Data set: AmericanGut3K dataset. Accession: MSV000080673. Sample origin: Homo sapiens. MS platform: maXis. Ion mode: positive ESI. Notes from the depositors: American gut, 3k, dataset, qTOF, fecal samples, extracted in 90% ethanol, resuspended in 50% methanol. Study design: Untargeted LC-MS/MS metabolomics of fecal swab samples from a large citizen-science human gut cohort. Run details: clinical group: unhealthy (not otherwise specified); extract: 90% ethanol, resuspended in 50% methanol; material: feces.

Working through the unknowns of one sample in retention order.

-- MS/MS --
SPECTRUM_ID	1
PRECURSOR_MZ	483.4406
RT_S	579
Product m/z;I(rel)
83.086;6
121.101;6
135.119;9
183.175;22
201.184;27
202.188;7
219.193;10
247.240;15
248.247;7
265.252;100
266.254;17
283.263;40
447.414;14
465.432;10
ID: [M+H]+ of C30H58O4; a weak lead is 12-dodecanoyloxyoctadecanoic acid, CCCCCCCCCCCC(=O)OC(CCCCCC)CCCCCCCCCCC(=O)O or something close to it. Class: Fatty Acyls.
Candidates for C30H58O4 [M+H]+, with the chance of each: FAHFA 30:0, CCCCCCCCCCCC(=O)OC(CCCCCCCCC)CCCCCCCC(=O)O: 0.10; 12-dodecanoyloxyoctadecanoic acid, CCCCCCCCCCCC(=O)OC(CCCCCC)CCCCCCCCCCC(=O)O: 0.10; 10-dodecanoyloxyoctadecanoic acid, CCCCCCCCCCCC(=O)OC(CCCCCCCC)CCCCCCCCC(=O)O: 0.04; not listed: 0.76
Peaks: 83.086 C6H11+; 121.101 C9H13+; 183.175 C12H23O+; 201.184 C12H25O2+; 247.240 C18H31+; 265.252 C18H33O+; 283.263 C18H35O2+

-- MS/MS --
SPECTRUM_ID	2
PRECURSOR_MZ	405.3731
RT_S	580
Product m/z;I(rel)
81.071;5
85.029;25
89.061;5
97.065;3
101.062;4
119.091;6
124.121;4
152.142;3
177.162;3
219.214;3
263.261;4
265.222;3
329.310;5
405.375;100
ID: Ion formula probably C27H49O2+.

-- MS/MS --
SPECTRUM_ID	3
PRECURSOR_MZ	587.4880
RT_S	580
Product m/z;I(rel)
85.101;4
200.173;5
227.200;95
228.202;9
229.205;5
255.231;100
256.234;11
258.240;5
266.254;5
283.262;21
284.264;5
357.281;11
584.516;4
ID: Ion formula probably C34H67O7+. A better scan would help confirm this.
Peaks: 85.101 C6H13+; 227.200 C14H27O2+; 255.231 C16H31O2+; 283.262 C18H35O2+

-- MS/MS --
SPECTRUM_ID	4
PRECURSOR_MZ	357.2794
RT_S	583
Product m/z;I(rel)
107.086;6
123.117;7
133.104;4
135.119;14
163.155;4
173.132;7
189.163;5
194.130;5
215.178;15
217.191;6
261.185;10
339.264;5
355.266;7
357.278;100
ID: A weak lead: FA 24:6, C24H36O2, [M+H]+.

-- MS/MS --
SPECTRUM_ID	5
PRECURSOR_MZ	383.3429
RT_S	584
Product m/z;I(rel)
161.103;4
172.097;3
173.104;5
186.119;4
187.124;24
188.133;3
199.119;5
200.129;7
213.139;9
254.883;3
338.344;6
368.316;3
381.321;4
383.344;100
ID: Ion formula probably C26H43N2+.

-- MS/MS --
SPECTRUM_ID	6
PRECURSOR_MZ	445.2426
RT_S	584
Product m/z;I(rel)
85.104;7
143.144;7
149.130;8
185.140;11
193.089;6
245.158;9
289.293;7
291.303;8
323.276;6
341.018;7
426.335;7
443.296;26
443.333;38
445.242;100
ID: By mass alone: 143.144 C9H19O+.

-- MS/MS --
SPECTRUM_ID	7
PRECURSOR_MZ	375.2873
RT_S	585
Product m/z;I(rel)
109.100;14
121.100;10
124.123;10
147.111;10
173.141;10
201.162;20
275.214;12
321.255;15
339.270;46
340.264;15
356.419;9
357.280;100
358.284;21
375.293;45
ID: Ion formula probably C24H39O3+. Class: Steroids and steroid derivatives.
Peaks: 121.100 C9H13+; 339.270 C24H35O+ loss of 2 H2O; 357.280 C24H37O2+ loss of H2O; 375.293 C24H39O3+ precursor

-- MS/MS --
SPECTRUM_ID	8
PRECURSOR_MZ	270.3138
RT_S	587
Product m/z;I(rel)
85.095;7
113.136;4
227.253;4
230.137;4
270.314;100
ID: The ion is C18H40N+. A better scan would help confirm this.

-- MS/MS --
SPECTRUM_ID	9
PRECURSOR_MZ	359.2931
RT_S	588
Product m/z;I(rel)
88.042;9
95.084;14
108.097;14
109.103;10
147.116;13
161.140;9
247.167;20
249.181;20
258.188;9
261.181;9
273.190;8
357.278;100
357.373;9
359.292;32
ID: The ion is C24H39O2+. A better scan would help confirm this.

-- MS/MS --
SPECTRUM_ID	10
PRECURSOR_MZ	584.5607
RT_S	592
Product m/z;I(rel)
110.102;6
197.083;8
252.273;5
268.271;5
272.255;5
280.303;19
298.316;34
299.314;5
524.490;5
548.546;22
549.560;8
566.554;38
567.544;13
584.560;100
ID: The ion is C36H74NO4+.

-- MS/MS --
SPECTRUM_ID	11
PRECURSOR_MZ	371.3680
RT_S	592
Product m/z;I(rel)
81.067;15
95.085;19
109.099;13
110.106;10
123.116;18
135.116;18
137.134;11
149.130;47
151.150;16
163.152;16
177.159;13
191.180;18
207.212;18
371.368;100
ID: The ion is C27H47+.

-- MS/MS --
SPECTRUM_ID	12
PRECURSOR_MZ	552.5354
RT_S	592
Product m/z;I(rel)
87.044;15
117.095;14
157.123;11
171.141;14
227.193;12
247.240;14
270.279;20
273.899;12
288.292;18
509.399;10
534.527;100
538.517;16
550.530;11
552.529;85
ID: By mass alone: 157.123 C9H17O2+, 87.044 C4H7O2+.

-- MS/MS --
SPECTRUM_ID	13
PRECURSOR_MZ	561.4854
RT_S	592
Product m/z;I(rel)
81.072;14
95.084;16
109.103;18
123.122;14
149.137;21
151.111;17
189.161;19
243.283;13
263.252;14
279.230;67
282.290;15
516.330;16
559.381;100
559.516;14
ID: Ion formula probably C36H65O4+. A better scan would help confirm this.

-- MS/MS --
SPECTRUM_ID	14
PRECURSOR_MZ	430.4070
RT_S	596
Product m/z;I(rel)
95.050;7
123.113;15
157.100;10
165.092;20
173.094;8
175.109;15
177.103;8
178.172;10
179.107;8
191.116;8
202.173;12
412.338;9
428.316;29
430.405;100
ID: Ion formula probably C29H52NO+. A better scan would help confirm this.

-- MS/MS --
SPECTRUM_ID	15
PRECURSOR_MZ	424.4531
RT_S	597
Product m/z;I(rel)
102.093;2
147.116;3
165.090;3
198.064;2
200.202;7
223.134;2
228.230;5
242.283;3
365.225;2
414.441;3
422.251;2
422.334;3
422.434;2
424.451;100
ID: Ion formula probably C28H58NO+. A better scan would help confirm this.

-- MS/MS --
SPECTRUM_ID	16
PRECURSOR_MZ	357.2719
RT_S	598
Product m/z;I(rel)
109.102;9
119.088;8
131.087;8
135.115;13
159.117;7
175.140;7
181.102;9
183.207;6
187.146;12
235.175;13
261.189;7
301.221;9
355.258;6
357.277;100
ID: By mass alone: 109.102 C8H13+.

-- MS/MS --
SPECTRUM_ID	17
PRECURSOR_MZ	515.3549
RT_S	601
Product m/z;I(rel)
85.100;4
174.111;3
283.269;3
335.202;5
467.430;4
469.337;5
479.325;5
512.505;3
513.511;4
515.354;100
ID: Ion formula probably C28H51O8+. A better scan would help confirm this.

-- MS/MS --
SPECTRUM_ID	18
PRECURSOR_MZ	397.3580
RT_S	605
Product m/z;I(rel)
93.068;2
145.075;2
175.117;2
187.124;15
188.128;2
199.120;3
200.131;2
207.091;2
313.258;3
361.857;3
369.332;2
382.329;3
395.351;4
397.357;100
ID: Ion formula probably C27H45N2+.

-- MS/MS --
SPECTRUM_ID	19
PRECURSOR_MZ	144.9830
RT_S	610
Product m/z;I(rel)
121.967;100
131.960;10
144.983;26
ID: Reads as inorganic or metal-containing ion.

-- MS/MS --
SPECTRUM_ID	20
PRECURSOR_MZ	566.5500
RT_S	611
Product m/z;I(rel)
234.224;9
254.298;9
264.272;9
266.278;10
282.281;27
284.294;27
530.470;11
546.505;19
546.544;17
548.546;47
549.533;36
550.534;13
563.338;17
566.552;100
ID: The ion is C36H72NO3+.

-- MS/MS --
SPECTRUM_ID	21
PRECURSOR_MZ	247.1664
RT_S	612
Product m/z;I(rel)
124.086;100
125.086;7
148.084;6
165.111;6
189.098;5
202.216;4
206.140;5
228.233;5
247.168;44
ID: The ion is C11H23N2O4+. A better scan would help confirm this. Some main peaks are unassigned, so the spectrum may be mixed.

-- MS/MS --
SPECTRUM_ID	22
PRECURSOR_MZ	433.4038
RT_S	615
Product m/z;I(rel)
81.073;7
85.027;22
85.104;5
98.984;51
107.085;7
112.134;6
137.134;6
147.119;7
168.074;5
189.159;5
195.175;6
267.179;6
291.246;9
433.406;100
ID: By mass alone: 107.085 C8H11+.

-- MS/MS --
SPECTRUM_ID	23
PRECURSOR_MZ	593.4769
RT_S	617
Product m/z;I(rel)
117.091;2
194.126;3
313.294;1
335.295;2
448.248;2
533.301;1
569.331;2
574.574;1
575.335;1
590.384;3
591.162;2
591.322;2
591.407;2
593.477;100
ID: Ion formula probably C36H65O6+. A better scan would help confirm this.

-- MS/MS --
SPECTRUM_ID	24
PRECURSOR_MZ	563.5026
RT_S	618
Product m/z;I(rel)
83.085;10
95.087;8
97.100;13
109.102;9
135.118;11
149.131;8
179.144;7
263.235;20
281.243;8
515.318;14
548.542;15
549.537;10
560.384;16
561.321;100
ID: Ion formula probably C36H67O4+. Some main peaks are unassigned, so the spectrum may be mixed.

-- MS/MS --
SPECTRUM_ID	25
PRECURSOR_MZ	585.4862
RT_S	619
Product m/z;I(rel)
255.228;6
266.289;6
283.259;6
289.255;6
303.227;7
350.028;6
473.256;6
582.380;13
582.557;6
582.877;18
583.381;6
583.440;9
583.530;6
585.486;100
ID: Ion formula probably C36H66NaO4+. This ion alone may not settle the call.

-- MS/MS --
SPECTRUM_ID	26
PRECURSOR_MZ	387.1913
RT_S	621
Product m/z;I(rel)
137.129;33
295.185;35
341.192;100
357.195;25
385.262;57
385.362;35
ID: Ion formula probably C21H27N2O5+.

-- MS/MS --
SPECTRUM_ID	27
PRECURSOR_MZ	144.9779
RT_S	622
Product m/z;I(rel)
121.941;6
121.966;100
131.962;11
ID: Reads as inorganic or metal-containing ion.

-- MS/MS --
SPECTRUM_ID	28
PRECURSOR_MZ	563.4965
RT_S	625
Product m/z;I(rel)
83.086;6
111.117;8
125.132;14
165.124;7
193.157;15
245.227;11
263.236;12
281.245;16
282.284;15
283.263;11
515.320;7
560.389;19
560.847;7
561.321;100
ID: By mass alone: 125.132 C9H17+, 111.117 C8H15+, 83.086 C6H11+.

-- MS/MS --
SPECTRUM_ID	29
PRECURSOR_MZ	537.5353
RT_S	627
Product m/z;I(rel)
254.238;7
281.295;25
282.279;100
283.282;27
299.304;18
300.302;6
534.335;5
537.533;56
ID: Likely formula C34H68N2O2 ([M+H]+, ion C34H69N2O2+). A better scan would help confirm this.
Candidates for C34H68N2O2 [M+H]+, with the chance of each: N-[2-(hexadecanoylamino)ethyl]hexadecanamide, CCCCCCCCCCCCCCCC(=O)NCCNC(=O)CCCCCCCCCCCCCCC: 0.45; not listed: 0.55
Peaks: 281.295 C18H37N2+; 282.279 C18H36NO+; 299.304 C18H39N2O+; 537.533 C34H69N2O2+ precursor

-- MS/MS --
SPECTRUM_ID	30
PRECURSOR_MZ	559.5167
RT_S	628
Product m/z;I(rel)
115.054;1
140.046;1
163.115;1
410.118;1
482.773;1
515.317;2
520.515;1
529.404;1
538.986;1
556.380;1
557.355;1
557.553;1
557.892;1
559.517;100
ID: The ion is C34H68N2NaO2+. This ion alone may not settle the call.
